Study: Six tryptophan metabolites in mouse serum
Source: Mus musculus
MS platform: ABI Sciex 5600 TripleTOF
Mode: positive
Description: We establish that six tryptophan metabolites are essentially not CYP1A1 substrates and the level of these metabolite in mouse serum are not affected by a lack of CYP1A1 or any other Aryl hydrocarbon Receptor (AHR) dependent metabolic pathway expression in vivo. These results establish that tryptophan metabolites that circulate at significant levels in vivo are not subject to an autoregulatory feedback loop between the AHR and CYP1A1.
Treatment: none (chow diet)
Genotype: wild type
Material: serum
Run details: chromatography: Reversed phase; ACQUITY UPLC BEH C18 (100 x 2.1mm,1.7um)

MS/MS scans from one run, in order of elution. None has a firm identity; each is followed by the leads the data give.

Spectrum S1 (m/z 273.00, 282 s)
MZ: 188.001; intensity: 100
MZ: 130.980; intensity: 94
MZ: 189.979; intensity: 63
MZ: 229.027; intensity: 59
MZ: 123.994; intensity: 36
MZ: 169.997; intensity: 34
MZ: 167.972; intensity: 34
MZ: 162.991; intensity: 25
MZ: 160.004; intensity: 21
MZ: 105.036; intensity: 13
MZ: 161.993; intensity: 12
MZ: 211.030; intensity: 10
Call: Reads as inorganic or metal-containing ion. This scan alone may not settle the call.

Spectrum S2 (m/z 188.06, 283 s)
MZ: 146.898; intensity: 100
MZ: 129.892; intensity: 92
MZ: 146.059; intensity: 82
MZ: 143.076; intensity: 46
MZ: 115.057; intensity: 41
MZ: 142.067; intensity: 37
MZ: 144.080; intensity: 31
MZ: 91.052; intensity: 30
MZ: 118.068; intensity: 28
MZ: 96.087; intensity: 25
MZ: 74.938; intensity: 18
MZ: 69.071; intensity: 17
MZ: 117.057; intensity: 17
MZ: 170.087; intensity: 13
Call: Reads as inorganic or metal-containing ion. This scan alone may not settle the call.

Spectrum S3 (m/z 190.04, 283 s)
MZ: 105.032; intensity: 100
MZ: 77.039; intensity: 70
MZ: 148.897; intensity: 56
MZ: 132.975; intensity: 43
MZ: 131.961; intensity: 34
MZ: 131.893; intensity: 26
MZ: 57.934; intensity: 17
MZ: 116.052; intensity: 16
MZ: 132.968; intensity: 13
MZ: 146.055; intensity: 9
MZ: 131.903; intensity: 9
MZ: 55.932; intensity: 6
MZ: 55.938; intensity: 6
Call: Reads as inorganic or metal-containing ion. This scan alone may not settle the call.

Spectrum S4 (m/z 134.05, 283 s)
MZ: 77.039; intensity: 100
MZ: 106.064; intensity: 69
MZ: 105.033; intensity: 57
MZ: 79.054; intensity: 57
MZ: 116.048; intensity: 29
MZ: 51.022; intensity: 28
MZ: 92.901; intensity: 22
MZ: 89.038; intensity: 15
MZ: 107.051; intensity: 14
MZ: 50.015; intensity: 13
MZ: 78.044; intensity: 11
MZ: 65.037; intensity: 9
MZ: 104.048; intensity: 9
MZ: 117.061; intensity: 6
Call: Reads as inorganic or metal-containing ion. This scan alone may not settle the call.

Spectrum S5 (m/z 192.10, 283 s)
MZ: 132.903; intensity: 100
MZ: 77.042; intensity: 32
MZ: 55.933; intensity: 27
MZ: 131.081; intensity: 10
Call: Reads as inorganic or metal-containing ion. This scan alone may not settle the call.

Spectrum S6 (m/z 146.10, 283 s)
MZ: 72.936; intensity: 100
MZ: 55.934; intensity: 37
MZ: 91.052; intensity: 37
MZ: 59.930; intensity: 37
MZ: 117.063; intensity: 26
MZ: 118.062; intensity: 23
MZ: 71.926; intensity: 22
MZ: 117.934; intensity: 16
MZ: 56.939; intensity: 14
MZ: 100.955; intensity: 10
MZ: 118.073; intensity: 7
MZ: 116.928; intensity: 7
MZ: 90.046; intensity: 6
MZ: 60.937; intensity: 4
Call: Reads as inorganic or metal-containing ion.

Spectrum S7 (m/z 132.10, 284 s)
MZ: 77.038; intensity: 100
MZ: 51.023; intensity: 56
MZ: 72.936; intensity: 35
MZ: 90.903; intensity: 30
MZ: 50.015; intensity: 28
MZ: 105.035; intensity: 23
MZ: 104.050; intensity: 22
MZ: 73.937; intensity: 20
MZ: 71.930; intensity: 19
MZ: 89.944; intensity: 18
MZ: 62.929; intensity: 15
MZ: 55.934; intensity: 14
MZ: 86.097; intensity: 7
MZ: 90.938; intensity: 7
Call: Formula: undetermined. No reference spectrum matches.

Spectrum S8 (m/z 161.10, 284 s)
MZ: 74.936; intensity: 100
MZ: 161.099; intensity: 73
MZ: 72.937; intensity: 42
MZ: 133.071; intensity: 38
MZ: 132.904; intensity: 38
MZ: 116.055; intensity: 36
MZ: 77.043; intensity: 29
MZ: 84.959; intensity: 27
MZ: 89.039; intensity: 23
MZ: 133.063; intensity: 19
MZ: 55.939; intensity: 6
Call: Reads as inorganic or metal-containing ion. This scan alone may not settle the call.

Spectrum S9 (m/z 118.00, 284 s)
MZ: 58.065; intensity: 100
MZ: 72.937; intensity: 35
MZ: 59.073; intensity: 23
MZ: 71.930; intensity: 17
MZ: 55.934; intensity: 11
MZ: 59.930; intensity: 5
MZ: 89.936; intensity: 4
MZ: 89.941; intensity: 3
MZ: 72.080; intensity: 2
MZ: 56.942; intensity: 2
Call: Reads as inorganic or metal-containing ion.

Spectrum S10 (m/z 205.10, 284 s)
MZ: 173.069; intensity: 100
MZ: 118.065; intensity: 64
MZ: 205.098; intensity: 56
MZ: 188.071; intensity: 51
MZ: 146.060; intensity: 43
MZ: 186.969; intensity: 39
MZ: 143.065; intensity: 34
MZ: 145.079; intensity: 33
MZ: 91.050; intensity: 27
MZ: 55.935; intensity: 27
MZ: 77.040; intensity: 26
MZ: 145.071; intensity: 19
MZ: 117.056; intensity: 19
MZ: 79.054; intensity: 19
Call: Formula: undetermined. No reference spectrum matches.

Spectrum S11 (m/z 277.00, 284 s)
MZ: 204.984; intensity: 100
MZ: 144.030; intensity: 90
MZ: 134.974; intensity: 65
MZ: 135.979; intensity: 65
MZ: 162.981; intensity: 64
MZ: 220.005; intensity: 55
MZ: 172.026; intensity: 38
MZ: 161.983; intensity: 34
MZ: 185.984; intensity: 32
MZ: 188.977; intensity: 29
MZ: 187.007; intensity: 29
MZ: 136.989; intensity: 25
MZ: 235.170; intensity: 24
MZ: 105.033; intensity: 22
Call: Reads as inorganic or metal-containing ion. This scan alone may not settle the call.

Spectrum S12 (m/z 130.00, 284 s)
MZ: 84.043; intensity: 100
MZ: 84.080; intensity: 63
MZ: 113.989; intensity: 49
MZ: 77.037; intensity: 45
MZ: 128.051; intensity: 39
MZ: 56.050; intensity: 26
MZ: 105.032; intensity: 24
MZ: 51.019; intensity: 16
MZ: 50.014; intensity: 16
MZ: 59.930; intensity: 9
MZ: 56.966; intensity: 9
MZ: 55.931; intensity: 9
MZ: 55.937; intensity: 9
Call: Reads as inorganic or metal-containing ion. This scan alone may not settle the call.

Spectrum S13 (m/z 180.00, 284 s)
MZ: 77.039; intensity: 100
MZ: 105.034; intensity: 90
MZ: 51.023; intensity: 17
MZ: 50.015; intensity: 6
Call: Reads as inorganic or metal-containing ion. This scan alone may not settle the call. The spectrum may be mixed.

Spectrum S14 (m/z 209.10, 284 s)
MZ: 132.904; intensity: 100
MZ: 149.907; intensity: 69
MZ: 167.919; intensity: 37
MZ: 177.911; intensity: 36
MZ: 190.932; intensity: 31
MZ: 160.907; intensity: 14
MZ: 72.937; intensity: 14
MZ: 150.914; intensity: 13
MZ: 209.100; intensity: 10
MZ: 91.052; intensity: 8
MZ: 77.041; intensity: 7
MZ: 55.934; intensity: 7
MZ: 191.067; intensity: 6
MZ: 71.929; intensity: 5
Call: Reads as inorganic or metal-containing ion.

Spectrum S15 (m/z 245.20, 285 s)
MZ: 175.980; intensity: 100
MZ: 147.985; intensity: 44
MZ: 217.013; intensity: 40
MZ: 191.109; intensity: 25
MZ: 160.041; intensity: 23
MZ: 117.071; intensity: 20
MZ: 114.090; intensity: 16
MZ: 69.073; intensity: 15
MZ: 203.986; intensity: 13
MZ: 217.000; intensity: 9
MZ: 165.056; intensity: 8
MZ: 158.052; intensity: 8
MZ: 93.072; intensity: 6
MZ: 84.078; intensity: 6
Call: Reads as inorganic or metal-containing ion. This scan alone may not settle the call. The spectrum may be mixed.

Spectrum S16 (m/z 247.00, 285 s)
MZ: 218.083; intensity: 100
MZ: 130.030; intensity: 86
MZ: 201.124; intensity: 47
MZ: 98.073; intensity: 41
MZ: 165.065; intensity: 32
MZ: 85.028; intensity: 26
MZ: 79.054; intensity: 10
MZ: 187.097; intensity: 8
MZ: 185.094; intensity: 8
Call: By mass alone: 79.054 C6H7+. Formula: undetermined. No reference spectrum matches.

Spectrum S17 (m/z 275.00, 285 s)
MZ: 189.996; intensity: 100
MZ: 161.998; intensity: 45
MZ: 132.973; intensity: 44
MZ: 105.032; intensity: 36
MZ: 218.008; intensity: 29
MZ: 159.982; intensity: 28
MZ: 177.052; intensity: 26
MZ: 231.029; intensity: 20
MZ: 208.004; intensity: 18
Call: Reads as inorganic or metal-containing ion. This scan alone may not settle the call.

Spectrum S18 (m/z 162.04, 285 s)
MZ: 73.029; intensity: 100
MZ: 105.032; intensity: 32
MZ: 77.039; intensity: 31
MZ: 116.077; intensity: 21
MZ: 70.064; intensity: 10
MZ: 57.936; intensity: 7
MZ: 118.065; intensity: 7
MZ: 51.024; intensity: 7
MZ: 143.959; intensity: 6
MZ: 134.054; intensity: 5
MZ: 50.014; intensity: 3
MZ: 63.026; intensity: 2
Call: By mass alone: 73.029 C3H5O2+. Formula: undetermined. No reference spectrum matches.

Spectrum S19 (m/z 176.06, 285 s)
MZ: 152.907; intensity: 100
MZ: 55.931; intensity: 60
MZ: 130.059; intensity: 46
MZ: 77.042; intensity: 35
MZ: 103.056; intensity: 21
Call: Reads as inorganic or metal-containing ion. This scan alone may not settle the call.

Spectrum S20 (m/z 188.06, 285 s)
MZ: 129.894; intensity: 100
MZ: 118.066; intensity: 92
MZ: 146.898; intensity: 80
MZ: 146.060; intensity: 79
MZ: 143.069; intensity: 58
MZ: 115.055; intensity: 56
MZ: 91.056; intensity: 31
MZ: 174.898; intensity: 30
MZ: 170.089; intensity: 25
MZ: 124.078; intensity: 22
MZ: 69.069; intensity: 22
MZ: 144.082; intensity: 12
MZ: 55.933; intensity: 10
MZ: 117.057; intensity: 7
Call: Reads as inorganic or metal-containing ion. This scan alone may not settle the call.

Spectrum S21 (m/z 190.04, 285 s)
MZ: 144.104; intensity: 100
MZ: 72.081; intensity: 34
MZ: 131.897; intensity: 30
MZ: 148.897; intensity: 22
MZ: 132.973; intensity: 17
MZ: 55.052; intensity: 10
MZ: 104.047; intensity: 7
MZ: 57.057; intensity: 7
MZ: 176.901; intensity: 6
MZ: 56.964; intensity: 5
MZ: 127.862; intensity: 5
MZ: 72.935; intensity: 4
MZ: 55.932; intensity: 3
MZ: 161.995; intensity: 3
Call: Reads as inorganic or metal-containing ion. This scan alone may not settle the call.

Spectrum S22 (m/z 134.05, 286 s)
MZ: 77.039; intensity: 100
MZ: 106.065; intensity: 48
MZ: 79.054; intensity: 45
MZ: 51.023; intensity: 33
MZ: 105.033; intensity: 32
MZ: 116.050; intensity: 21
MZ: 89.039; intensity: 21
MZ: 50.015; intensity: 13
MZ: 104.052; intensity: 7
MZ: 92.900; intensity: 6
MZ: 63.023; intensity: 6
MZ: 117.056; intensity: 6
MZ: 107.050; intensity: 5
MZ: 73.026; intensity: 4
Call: Reads as inorganic or metal-containing ion. This scan alone may not settle the call.

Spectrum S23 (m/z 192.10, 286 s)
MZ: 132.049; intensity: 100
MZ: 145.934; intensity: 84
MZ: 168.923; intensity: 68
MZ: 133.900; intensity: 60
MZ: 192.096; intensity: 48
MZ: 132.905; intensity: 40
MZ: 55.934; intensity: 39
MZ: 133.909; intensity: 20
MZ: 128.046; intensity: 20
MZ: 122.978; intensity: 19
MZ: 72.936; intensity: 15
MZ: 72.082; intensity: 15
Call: Reads as inorganic or metal-containing ion. This scan alone may not settle the call. The spectrum may be mixed.

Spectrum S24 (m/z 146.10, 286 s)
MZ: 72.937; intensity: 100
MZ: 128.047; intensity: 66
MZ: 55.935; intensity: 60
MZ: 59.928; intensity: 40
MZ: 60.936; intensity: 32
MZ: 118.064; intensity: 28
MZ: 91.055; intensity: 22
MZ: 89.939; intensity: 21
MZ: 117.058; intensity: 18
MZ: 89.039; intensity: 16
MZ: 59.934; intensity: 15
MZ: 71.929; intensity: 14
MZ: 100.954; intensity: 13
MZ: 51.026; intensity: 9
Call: Reads as inorganic or metal-containing ion. This scan alone may not settle the call.

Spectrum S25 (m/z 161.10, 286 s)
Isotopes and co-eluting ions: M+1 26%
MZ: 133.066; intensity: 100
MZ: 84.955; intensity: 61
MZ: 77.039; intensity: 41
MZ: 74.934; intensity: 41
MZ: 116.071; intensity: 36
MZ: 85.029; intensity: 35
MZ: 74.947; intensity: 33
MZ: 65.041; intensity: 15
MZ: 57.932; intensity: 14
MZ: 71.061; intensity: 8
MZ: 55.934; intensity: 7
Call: Reads as inorganic or metal-containing ion. This scan alone may not settle the call.

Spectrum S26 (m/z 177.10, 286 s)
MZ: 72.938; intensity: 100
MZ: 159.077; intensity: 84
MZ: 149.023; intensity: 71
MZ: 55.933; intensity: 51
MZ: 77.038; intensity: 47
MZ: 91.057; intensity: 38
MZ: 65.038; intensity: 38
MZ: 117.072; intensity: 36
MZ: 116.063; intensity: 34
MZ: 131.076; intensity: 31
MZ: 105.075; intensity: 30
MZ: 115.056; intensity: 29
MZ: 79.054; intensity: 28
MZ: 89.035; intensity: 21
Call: By mass alone: 79.054 C6H7+, 65.038 C5H5+. Formula: undetermined. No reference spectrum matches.

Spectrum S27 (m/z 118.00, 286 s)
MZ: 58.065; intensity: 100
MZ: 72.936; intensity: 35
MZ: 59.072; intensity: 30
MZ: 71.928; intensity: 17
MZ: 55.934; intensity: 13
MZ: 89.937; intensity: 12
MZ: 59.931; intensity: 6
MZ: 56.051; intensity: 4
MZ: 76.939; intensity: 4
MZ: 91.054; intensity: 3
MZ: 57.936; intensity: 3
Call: Reads as inorganic or metal-containing ion.

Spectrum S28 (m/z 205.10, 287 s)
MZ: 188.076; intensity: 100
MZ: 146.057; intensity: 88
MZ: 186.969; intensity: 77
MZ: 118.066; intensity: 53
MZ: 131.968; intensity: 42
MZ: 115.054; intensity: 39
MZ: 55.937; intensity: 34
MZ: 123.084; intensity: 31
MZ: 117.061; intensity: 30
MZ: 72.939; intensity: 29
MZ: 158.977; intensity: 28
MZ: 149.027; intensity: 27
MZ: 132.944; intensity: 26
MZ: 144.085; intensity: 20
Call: By mass alone: 115.054 C9H7+. Formula: undetermined. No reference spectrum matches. The spectrum may be mixed.

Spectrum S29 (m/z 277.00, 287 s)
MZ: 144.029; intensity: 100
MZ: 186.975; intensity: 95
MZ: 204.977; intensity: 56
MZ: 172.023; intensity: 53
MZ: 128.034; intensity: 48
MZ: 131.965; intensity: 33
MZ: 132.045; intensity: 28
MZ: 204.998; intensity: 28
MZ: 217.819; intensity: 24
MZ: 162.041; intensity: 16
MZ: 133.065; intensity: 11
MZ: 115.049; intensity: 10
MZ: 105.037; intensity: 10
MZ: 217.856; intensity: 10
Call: Reads as inorganic or metal-containing ion. This scan alone may not settle the call.
